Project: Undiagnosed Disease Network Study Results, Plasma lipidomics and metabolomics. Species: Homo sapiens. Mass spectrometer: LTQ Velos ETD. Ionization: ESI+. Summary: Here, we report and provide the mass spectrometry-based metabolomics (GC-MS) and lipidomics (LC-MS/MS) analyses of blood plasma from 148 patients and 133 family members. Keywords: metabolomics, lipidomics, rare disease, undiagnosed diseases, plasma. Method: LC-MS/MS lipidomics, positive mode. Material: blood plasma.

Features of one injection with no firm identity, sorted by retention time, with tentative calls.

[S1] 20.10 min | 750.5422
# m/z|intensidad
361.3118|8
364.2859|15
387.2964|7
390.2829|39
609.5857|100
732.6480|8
Tentative composition C43H77NO7P+.

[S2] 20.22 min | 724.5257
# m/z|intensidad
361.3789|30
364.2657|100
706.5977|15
Tentative composition C41H75NO7P+. A better scan would help confirm this.

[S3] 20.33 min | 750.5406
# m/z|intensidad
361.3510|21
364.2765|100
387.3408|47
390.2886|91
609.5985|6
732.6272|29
Tentative composition C43H77NO7P+.

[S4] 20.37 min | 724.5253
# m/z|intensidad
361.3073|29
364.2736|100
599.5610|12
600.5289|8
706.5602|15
Likely the lipid PE 36:3 (C41H76NO8P, [M+H-H2O]+).

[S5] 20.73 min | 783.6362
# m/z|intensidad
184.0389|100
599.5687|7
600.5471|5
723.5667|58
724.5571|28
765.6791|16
Likely the lipid SM 40:3;O2 (C45H87N2O6P, [M+H]+). A better scan would help confirm this.
Peak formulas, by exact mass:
  184.0389: C11H6NO2+
  723.5667: C43H80O6P+ loss of C2H8N2

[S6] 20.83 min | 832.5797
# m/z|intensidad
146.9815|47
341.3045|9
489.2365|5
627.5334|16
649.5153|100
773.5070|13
Tentatively the lipid PC 38:4 (C46H84NO8P, [M+Na]+).
Peak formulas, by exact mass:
  146.9815: C2H5NaO4P+
  341.3045: C21H41O3+
  489.2365: C25H39NaO6P+
  627.5334: C41H71O4+
  773.5070: C43H75NaO8P+ loss of C3H9N

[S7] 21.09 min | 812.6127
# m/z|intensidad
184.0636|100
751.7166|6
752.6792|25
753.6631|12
Tentative composition C46H87NO8P+. A better scan would help confirm this.

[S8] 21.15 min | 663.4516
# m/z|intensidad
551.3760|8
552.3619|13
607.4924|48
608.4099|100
The ion is C42H64O4P+. A better scan would help confirm this.
